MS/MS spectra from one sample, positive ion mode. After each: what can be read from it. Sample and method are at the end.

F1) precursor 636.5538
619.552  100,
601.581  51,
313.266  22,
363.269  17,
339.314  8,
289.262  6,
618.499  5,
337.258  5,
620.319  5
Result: The ion is C39H74NO5+. Likely class: Glycerolipids. This scan alone may not settle the call. RT 58.8 min.
Annotated peaks: 619.552: C39H73NO4+•

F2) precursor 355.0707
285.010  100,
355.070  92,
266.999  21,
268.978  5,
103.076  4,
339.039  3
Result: Likely siloxane background ion. RT 59.2 min.

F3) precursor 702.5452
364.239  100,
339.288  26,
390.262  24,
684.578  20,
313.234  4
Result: Ion formula probably C39H77NO7P+. This scan alone may not settle the call. RT 59.3 min.

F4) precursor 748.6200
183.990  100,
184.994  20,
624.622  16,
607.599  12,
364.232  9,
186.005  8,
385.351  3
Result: Ion formula probably C42H87NO7P+. This scan alone may not settle the call. RT 59.3 min.

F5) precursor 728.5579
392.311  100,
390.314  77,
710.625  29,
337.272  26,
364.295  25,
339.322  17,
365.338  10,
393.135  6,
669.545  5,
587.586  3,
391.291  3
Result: Ion formula probably C41H79NO7P+. RT 59.4 min.

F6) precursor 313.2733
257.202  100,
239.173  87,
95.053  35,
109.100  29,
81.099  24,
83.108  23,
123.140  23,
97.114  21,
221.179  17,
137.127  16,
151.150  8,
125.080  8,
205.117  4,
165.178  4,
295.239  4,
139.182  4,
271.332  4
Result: The ion is C19H37O3+. This scan alone may not settle the call. Some main peaks are unassigned, so the spectrum may be mixed. RT 59.7 min.

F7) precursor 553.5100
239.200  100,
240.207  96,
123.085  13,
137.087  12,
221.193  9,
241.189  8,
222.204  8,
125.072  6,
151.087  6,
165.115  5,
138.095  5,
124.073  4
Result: Tentative formulas, best first: C35H70O2P+ (46% of fragment height). RT 59.8 min.

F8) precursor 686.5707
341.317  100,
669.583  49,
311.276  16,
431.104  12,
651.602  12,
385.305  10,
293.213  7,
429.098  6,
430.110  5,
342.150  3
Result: Ion formula probably C43H76NO5+. This scan alone may not settle the call. RT 59.8 min.

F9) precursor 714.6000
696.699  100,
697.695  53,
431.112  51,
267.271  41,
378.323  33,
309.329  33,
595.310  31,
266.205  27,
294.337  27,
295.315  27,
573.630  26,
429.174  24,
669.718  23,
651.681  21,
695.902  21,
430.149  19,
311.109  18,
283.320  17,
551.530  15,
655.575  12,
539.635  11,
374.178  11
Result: Ion formula probably C43H81NNaO5+. Another ion of the same compound would help confirm this. RT 59.9 min.

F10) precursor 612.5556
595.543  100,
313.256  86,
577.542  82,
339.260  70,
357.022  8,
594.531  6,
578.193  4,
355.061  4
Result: Ion formula probably C37H74NO5+. This scan alone may not settle the call. Some main peaks are unassigned, so the spectrum may be mixed. RT 60.0 min.

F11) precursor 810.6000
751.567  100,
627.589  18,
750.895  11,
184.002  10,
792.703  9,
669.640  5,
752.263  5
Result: Ion formula probably C46H85NO8P+. RT 60.0 min.
Annotated peaks: 627.589: C39H79O5+ | 751.567: C44H80O7P+ (C2H5NO lost)

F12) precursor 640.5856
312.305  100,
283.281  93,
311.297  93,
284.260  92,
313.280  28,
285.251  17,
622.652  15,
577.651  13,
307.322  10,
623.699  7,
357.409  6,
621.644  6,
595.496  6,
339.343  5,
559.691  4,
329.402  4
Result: Ion formula probably C39H78NO5+. RT 60.1 min.

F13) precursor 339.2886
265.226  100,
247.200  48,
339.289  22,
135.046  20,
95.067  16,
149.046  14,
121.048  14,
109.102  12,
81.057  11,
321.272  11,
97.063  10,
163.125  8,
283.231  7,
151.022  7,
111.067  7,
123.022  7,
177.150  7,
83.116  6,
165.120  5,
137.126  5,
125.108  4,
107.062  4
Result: The ion is C21H39O3+. This scan alone may not settle the call. Some main peaks are unassigned, so the spectrum may be mixed. RT 60.1 min.

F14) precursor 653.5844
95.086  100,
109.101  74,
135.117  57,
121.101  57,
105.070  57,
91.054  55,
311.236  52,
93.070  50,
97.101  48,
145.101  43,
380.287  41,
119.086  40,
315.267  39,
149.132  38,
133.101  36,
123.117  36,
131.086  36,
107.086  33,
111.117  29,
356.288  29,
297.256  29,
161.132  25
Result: Tentative formulas, best first: C44H77O3+ (91% of fragment height); C39H77N2O5+ (91% of fragment height). The first would be C44H76O3 as [M+H]+. If C44H77O3+: fragments: 315.267 C22H35O+, 311.236 C22H31O+, 297.256 C22H33+, 161.132 C12H17+, 149.132 C11H17+, 145.101 C11H13+, 135.117 C10H15+, 133.101 C10H13+, 131.086 C10H11+, 123.117 C9H15+, 121.101 C9H13+, 119.086 C9H11+, 111.117 C8H15+, 109.101 C8H13+, 107.086 C8H11+, 105.070 C8H9+, 97.101 C7H13+, 95.086 C7H11+, 93.070 C7H9+, 91.054 C7H7+. RT 60.2 min.

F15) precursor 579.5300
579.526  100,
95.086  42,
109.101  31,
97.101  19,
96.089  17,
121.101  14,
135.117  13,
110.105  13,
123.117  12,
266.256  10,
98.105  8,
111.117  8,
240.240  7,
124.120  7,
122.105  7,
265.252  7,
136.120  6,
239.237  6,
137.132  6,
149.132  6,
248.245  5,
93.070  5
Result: Low-mass fragments fit 149.132 C11H17+, 137.132 C10H17+, 135.117 C10H15+, 123.117 C9H15+, 121.101 C9H13+, 111.117 C8H15+, 109.101 C8H13+, 97.101 C7H13+, 95.086 C7H11+, 93.070 C7H9+. RT 60.2 min.

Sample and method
Source: Mus musculus
Acquired on: LTQ Orbitrap Velos
Study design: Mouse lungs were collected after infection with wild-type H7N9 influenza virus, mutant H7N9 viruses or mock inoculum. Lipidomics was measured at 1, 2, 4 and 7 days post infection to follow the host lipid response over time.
Time: 7 days
Material: lung
Method: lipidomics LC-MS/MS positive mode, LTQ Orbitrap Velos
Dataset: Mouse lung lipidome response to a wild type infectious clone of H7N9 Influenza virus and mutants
Tags: omics, lipidomics, H7N9
